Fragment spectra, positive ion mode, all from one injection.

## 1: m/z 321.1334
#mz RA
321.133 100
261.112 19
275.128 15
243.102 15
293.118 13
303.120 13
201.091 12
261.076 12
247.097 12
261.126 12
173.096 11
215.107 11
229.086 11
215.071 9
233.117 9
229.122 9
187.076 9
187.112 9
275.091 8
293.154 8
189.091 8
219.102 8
Ion C17H21O6+, likely [M+H]+ of C17H20O6; structure open. (p = 0.72). RT 452 s.
Peaks: 173.096 C12H13O+; 187.076 C12H11O2+; 187.112 C13H15O+; 189.091 C12H13O2+; 201.091 C13H13O2+; 215.071 C13H11O3+; 215.107 C14H15O2+; 219.102 C13H15O3+; 229.086 C14H13O3+; 229.122 C15H17O2+; 233.117 C14H17O3+; 243.102 C15H15O3+; 247.097 C14H15O4+; 261.076 C14H13O5+; 261.112 C15H17O4+; 275.091 C15H15O5+; 275.128 C16H19O4+; 321.133 precursor

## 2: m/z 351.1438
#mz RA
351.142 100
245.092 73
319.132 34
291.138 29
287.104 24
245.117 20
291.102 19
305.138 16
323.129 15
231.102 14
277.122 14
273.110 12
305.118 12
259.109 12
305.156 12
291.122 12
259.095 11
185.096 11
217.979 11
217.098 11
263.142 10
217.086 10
Precursor loses CH2O2 to 305.138. Formula: undetermined. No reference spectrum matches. RT 470 s.

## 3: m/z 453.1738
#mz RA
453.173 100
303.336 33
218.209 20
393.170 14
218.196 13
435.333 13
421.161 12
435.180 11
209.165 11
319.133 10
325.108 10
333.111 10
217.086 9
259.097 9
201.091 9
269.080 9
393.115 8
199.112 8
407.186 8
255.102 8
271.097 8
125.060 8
Small ions: 125.060 C7H9O2+. Formula: undetermined. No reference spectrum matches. RT 438 s.

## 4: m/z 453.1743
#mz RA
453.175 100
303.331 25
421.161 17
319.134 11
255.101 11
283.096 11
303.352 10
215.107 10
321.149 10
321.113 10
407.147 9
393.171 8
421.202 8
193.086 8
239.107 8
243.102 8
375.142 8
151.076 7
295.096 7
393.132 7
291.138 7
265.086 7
Best ion formula, uncertain: C22H29O10+. Another ion of the same compound would help confirm this. RT 467 s.

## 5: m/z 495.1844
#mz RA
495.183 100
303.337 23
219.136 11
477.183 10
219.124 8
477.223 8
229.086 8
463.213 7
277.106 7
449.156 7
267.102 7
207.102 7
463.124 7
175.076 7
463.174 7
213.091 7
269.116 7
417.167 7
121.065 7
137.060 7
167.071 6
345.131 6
Small ions: 121.065 C8H9O+. Formula: undetermined. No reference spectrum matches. RT 476 s.

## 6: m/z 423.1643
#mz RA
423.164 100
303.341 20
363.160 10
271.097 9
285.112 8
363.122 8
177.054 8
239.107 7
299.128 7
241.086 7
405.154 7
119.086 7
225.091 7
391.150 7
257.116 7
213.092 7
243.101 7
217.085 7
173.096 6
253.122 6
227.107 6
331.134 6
Best ion formula, uncertain: C21H27O9+. This scan alone may not settle the call. (p = 0.78). RT 462 s.
Peaks: 119.086 C9H11+; 173.096 C12H13O+; 177.054 C10H9O3+; 213.092 C14H13O2+; 225.091 C15H13O2+; 227.107 C15H15O2+; 239.107 C16H15O2+; 241.086 C15H13O3+; 243.101 C15H15O3+; 271.097 C16H15O4+; 299.128 C18H19O4+; 423.164 precursor

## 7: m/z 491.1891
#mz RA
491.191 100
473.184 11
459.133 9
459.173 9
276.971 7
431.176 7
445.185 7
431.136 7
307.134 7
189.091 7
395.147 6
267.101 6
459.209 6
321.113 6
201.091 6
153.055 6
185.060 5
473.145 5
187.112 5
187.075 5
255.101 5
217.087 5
Best ion formula, uncertain: C23H32NaO10+. (p = 0.57). RT 475 s.
Peaks: 153.055 C8H9O3+; 185.060 C12H9O2+; 187.075 C12H11O2+; 187.112 C13H15O+; 189.091 C12H13O2+; 201.091 C13H13O2+; 217.087 C13H13O3+; 255.101 C14H16NaO3+; 307.134 C20H19O3+; 321.113 C20H17O4+; 445.185 C22H30NaO8+; 491.191 precursor

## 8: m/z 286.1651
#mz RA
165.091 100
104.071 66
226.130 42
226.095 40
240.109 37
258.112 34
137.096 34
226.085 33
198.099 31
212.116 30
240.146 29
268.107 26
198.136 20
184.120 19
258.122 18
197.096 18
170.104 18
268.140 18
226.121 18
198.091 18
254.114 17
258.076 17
Small ions: 170.104 C6H12N5O+, 137.096 C9H13O+, 104.071 C4H10NO2+. Formula: undetermined. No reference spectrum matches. RT 452 s.

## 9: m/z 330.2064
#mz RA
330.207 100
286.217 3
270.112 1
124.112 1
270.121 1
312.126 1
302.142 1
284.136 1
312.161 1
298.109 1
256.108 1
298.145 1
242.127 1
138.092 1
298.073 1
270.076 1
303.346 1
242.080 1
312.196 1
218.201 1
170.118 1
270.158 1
Ion formula C20H28NO3+; adduct and structure open. RT 449 s.

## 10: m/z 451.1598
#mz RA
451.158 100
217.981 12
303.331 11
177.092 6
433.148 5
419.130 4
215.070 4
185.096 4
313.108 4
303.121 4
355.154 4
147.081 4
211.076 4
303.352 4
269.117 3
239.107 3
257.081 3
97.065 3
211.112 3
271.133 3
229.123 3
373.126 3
Small ions: 97.065 C6H9O+. Formula: undetermined. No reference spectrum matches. RT 484 s.

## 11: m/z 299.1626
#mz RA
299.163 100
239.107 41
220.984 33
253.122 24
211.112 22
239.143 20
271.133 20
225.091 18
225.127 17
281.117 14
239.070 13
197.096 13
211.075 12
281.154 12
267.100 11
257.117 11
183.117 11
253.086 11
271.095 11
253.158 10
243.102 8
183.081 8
Probably not a sample metabolite as such: calcium adduct ion, CaC11H28N2O3Na+. (p = 0.56). RT 478 s.

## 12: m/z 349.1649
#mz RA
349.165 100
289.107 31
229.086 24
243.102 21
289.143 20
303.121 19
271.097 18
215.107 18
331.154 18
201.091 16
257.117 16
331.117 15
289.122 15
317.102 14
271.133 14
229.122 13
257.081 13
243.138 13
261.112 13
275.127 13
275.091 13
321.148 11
Ion C19H25O6+, likely [M+H]+ of C19H24O6; structure open. (p = 0.85). RT 479 s.
Peaks: 201.091 C13H13O2+; 215.107 C14H15O2+; 229.086 C14H13O3+; 229.122 C15H17O2+; 243.102 C15H15O3+; 243.138 C16H19O2+; 257.117 C16H17O3+; 271.097 C16H15O4+; 271.133 C17H19O3+; 289.143 C17H21O4+; 331.154 C19H23O5+; 349.165 precursor

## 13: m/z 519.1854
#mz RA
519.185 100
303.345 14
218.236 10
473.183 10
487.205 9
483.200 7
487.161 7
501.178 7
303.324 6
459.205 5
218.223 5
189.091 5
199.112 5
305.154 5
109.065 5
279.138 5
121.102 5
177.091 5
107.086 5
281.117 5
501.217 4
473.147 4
Best ion formula, uncertain: C26H31O11+. (p = 0.54). RT 486 s.
Peaks: 107.086 C8H11+; 109.065 C7H9O+; 121.102 C9H13+; 177.091 C11H13O2+; 189.091 C12H13O2+; 199.112 C14H15O+; 279.138 C19H19O2+; 305.154 C21H21O2+; 473.147 C24H25O10+; 473.183 C25H29O9+; 487.161 C25H27O10+; 501.178 C26H29O10+; 519.185 precursor

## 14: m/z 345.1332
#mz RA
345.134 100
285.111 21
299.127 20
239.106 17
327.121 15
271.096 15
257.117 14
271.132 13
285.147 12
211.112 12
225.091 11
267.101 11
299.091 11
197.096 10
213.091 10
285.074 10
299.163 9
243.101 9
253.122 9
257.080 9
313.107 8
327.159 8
Ion formula C19H21O6+; adduct and structure open. (p = 1.00). RT 433 s.
Peaks: 197.096 C14H13O+; 211.112 C15H15O+; 213.091 C14H13O2+; 225.091 C15H13O2+; 239.106 C16H15O2+; 243.101 C15H15O3+; 267.101 C17H15O3+; 313.107 C18H17O5+; 345.134 precursor

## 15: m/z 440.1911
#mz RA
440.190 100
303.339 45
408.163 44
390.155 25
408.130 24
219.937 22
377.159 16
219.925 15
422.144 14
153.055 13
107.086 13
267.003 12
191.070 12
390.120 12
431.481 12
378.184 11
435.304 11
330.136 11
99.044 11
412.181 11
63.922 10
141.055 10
Best ion formula, uncertain: C21H30NO9+. Another ion of the same compound would help confirm this. RT 468 s.

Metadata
Listed for the study as a whole: Synechococcus, environmental samples
Acquired on: Orbitrap QExactive HF
Study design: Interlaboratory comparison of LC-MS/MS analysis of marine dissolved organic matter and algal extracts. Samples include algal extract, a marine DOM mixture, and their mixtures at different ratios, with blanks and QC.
Preparation in this study: Solid-phase extracted DOM and algal extracts, reversed-phase LC, Orbitrap Q Exactive HF, positive mode MS2.
Material: mixture of algal extract and marine DOM
Project: DOM Interlab-LCMS 2021 - lab15
